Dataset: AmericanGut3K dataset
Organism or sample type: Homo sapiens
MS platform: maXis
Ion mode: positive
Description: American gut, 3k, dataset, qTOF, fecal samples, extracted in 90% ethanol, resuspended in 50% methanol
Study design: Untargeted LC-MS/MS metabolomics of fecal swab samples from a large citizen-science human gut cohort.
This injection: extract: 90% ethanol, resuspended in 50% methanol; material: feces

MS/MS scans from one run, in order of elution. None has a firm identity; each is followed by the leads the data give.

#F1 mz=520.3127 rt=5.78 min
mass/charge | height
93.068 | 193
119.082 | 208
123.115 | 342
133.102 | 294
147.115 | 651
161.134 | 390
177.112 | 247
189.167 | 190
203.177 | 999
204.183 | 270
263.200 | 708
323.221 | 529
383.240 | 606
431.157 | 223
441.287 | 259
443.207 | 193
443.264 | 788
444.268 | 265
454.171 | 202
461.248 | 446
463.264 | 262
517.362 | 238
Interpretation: Ion formula C25H46NO10+; adduct and structure open. A better scan would help confirm this.

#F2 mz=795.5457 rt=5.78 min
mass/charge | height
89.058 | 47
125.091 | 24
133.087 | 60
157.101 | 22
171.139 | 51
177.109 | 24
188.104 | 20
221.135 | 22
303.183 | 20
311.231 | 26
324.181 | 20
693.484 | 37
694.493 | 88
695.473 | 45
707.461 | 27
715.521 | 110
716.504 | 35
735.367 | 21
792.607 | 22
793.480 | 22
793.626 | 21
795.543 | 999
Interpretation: Best ion formula, uncertain: C39H80NaO14+. This ion alone may not settle the call.

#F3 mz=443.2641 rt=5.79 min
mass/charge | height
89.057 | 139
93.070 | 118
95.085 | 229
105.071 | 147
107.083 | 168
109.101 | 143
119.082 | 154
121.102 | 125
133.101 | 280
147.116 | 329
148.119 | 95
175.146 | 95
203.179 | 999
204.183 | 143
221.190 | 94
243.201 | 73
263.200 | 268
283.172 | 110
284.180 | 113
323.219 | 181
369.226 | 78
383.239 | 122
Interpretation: Best ion formula, uncertain: C23H39O8+.
Candidates for C23H38O8 [M+H]+, with the chance of each: Cochliobolin E, CC(=O)OCC1C2C(COC3OC(CO)C(O)C(O)C3O)=C(C)C1(C)CCC2C(C)C 11%; something else 89%

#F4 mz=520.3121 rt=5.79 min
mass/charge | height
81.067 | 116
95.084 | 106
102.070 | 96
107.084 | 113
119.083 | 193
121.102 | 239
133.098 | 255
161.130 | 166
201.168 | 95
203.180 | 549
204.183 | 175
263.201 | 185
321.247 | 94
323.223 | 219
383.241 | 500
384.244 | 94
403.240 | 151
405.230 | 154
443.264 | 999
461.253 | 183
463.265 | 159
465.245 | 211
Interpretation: Ion formula C25H46NO10+; adduct and structure open. A better scan would help confirm this.

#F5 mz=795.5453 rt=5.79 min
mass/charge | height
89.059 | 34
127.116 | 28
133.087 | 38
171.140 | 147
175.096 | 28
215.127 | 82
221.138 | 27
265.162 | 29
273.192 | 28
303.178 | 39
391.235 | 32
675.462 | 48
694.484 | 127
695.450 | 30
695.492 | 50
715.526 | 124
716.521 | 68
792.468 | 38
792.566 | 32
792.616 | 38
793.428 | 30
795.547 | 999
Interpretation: Best ion formula, uncertain: C39H80NaO14+. This ion alone may not settle the call.

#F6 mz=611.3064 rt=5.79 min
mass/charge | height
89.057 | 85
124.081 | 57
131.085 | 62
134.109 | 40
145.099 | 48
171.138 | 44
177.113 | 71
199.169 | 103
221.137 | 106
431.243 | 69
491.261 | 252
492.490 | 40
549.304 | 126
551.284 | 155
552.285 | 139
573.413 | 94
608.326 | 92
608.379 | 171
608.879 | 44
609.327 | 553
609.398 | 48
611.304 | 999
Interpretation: Best ion formula, uncertain: C29H48NaO12+. A better scan would help confirm this.

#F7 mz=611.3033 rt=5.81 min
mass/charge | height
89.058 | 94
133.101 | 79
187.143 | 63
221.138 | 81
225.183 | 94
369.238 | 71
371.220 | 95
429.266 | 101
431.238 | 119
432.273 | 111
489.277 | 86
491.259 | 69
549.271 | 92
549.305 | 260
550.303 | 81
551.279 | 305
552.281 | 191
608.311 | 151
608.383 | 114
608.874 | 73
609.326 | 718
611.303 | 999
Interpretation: Best ion formula, uncertain: C29H48NaO12+.

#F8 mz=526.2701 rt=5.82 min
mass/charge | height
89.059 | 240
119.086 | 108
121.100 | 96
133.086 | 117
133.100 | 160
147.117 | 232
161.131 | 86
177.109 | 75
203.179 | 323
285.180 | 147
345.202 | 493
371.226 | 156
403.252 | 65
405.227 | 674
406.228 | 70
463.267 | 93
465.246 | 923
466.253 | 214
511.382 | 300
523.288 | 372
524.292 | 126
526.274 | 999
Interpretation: Small ions: 147.117 C11H15+, 133.100 C10H13+, 89.059 C4H9O2+. Possible markers: 89.059 (polyethylene glycol unit).

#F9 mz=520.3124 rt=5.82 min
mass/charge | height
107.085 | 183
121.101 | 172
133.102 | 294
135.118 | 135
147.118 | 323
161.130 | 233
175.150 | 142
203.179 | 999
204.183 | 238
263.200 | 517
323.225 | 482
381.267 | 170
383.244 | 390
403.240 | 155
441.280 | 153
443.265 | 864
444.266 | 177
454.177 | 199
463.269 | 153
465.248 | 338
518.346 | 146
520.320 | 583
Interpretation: Small ions: 133.102 C10H13+, 121.101 C9H13+, 107.085 C8H11+.

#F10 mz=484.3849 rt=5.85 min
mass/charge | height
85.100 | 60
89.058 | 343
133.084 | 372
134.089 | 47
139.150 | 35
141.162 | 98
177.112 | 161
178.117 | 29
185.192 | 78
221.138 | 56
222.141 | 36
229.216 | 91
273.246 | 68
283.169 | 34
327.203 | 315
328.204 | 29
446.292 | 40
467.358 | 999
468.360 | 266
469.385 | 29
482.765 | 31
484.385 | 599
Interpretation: Ion C24H54NO8+, likely [M+NH4]+ of C24H50O8; structure open. A better scan would help confirm this.
Candidates for C24H50O8 [M+NH4]+, with the chance of each: CCCCCCCCCCOCCOCCOCCOCCOCCOCCOCCO 24%; CCCCCCCCCCC(O)COCCOCCOCCOCCOCCOCCO 4%; CCCCCC(CCCC)OCCOCCOCCOCCOCCOCCOCCO 3%; something else 69%

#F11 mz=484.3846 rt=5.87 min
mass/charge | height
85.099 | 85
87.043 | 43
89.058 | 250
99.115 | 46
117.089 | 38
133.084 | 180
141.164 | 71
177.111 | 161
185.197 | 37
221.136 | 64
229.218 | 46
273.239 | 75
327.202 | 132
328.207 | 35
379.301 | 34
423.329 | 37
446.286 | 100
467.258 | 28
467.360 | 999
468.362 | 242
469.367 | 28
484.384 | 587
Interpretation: Best ion formula, uncertain: C24H54NO8+. A better scan would help confirm this.
Candidates for C24H50O8 [M+NH4]+, with the chance of each: CCCCCCCCCCOCCOCCOCCOCCOCCOCCOCCO 24%; something else 76%

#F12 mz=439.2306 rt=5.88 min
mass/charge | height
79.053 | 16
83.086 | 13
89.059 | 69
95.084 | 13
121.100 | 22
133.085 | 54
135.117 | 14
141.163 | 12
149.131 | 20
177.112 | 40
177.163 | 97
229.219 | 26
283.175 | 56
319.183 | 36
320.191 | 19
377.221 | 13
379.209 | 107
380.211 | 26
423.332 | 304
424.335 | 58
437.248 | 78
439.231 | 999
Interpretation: Ion C21H36NaO8+, likely [M+Na]+ of C21H36O8; structure open.

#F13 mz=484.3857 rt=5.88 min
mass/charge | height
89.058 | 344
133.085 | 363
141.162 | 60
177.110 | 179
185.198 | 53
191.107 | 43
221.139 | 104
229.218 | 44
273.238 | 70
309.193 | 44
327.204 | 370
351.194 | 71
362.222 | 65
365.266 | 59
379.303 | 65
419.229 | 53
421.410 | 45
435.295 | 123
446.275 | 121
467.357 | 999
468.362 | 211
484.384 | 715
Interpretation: Best ion formula, uncertain: C24H54NO8+. A better scan would help confirm this.
Candidates for C24H50O8 [M+NH4]+, with the chance of each: CCCCCCCCCCOCCOCCOCCOCCOCCOCCOCCO 24%; something else 76%

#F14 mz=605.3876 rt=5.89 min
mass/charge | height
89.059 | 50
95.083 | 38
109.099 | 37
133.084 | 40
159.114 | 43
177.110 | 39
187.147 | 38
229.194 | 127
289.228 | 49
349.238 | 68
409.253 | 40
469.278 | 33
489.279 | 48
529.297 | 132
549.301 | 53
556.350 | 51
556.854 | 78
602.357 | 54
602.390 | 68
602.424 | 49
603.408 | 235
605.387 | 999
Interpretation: Best ion formula, uncertain: C29H58NaO11+. This ion alone may not settle the call.

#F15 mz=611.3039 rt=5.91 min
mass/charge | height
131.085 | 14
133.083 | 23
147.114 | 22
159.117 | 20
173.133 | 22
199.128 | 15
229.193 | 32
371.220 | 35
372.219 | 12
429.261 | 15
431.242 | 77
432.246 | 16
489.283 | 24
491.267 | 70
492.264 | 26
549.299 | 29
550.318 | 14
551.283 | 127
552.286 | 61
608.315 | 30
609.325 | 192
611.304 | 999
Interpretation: Best ion formula, uncertain: C29H48NaO12+. A better scan would help confirm this.

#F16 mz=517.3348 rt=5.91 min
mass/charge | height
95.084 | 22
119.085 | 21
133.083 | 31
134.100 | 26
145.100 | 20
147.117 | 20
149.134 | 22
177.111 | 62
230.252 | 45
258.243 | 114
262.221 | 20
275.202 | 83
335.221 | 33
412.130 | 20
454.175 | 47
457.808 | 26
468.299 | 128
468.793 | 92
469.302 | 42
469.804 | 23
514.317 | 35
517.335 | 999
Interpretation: Small ions: 147.117 C11H15+, 119.085 C9H11+.

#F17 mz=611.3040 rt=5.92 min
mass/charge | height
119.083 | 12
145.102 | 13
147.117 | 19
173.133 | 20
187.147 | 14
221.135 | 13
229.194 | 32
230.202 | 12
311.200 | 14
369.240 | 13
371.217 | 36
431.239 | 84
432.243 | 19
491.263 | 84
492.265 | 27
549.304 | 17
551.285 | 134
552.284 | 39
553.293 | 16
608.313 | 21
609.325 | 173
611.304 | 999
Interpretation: Best ion formula, uncertain: C29H48NaO12+. A better scan would help confirm this.

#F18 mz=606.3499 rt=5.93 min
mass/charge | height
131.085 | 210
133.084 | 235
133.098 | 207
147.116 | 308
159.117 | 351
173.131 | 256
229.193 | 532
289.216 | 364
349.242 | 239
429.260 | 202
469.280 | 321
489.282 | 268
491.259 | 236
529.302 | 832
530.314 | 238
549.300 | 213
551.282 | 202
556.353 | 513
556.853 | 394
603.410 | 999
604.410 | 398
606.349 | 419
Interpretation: Best ion formula, uncertain: C29H52NO12+. A better scan would help confirm this.

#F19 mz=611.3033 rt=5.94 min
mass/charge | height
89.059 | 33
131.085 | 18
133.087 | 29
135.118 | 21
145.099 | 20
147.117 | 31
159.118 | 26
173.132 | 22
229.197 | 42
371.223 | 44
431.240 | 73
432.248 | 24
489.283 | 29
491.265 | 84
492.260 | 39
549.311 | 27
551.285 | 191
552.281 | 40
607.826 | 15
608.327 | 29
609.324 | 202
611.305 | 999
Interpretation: Best ion formula, uncertain: C29H48NaO12+. A better scan would help confirm this.

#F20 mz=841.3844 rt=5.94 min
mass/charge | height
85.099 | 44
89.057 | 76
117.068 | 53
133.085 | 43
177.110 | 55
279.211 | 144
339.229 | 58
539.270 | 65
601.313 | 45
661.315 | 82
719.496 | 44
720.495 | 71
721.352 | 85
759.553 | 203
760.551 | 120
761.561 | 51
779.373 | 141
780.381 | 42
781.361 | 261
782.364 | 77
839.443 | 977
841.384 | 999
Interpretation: Best ion formula, uncertain: C41H54N8NaO10+. A better scan would help confirm this.

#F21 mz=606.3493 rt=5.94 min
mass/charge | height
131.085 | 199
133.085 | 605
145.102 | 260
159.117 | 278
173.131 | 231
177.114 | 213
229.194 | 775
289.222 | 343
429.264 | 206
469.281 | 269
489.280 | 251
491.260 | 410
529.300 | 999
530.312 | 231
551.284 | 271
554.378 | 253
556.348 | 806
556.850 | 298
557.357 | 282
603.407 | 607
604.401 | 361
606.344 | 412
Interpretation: Best ion formula, uncertain: C29H52NO12+. A better scan would help confirm this.

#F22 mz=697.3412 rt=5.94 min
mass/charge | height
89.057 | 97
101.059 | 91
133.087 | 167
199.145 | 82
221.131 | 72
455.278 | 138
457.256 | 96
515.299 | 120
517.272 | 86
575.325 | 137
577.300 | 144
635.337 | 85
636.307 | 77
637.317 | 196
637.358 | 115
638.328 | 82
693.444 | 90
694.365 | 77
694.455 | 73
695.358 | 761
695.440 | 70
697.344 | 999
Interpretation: Mass differences fit C2H4O2 to 637.317. Small ions: 133.087 C6H13O3+. Possible markers: 133.087 (polyethylene glycol unit).
